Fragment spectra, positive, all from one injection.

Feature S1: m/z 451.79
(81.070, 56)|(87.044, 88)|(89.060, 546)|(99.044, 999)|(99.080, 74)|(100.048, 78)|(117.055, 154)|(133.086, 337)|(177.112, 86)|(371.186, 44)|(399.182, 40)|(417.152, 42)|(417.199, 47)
Low-mass fragments fit 133.086 C6H13O3+, 117.055 C5H9O3+, 99.080 C6H11O+, 99.044 C5H7O2+, 89.060 C4H9O2+, 87.044 C4H7O2+, 81.070 C6H9+. Retention 6.3 min.

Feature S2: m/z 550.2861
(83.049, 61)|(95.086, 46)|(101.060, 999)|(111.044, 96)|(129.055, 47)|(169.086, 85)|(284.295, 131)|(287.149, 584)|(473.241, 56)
Low-mass fragments fit 111.044 C6H7O2+, 101.060 C5H9O2+, 83.049 C5H7O+. Retention 9.9 min.

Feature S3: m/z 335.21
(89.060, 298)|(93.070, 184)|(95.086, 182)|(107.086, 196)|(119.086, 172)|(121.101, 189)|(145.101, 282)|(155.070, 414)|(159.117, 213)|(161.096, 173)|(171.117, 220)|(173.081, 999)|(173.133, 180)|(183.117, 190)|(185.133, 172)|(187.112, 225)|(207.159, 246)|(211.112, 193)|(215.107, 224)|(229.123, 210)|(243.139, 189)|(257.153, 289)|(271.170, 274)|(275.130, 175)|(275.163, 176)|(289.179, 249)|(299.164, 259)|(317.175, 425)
Low-mass fragments fit 173.133 C13H17+, 171.117 C13H15+, 159.117 C12H15+, 145.101 C11H13+, 121.101 C9H13+, 119.086 C9H11+, 107.086 C8H11+, 95.086 C7H11+, 93.070 C7H9+, 89.060 C4H9O2+. Retention 7.6 min.

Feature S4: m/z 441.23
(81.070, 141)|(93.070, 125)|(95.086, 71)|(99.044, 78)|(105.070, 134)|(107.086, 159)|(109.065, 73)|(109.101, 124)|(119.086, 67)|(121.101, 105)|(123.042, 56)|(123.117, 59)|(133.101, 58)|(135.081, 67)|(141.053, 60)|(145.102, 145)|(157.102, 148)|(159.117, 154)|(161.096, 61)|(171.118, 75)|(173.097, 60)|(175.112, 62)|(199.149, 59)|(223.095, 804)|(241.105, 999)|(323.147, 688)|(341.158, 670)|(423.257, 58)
Low-mass fragments fit 159.117 C12H15+, 157.102 C12H13+, 145.102 C11H13+, 135.081 C9H11O+, 133.101 C10H13+, 123.117 C9H15+, 121.101 C9H13+, 119.086 C9H11+, 109.101 C8H13+, 109.065 C7H9O+, 107.086 C8H11+, 105.070 C8H9+, 99.044 C5H7O2+, 95.086 C7H11+, 93.070 C7H9+, 81.070 C6H9+. Retention 8.9 min.

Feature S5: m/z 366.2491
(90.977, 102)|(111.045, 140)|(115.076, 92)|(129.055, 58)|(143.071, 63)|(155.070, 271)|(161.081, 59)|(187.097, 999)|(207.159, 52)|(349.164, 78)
Low-mass fragments fit 155.070 C8H11O3+, 143.071 C7H11O3+, 129.055 C6H9O3+, 115.076 C6H11O2+, 111.045 C6H7O2+. Retention 13.3 min.

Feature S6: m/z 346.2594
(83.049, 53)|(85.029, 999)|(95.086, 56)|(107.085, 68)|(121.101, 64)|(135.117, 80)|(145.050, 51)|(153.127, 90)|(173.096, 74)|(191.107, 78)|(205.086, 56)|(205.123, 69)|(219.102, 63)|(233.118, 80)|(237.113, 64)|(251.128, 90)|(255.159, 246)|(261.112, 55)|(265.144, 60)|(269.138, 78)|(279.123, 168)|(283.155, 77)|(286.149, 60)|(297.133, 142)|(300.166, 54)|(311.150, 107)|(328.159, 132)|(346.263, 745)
Low-mass fragments fit 135.117 C10H15+, 121.101 C9H13+, 107.085 C8H11+, 95.086 C7H11+, 85.029 C4H5O2+, 83.049 C5H7O+. Retention 6.8 min.

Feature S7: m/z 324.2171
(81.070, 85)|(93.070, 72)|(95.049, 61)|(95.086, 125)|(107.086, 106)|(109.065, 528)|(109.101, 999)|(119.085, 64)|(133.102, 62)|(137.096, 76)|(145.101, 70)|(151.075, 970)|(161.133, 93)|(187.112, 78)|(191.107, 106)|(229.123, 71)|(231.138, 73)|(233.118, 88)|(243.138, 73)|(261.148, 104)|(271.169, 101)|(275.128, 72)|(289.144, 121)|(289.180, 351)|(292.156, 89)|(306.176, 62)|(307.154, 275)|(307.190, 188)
Low-mass fragments fit 161.133 C12H17+, 145.101 C11H13+, 137.096 C9H13O+, 133.102 C10H13+, 119.085 C9H11+, 109.101 C8H13+, 109.065 C7H9O+, 107.086 C8H11+, 95.086 C7H11+, 95.049 C6H7O+, 93.070 C7H9+, 81.070 C6H9+. Retention 7.9 min.

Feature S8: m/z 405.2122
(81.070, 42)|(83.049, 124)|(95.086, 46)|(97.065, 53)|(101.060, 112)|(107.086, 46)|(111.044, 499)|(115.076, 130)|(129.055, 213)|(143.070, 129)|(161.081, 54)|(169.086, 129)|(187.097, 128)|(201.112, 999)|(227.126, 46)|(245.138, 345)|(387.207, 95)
Low-mass fragments fit 143.070 C7H11O3+, 129.055 C6H9O3+, 115.076 C6H11O2+, 111.044 C6H7O2+, 101.060 C5H9O2+, 97.065 C6H9O+, 83.049 C5H7O+. Retention 8.2 min.

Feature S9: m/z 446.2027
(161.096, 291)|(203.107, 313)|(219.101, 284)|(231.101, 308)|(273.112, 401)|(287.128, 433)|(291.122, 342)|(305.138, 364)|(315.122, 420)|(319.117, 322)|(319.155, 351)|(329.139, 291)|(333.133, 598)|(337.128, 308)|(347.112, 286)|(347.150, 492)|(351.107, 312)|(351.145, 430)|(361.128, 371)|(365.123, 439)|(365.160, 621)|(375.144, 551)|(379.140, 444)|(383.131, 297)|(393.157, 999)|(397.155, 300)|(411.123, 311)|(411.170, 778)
Unknown. Retention 5.1 min.

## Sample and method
Source given for the study: environmental samples
Mass spectrometer: Q Exactive
Preparation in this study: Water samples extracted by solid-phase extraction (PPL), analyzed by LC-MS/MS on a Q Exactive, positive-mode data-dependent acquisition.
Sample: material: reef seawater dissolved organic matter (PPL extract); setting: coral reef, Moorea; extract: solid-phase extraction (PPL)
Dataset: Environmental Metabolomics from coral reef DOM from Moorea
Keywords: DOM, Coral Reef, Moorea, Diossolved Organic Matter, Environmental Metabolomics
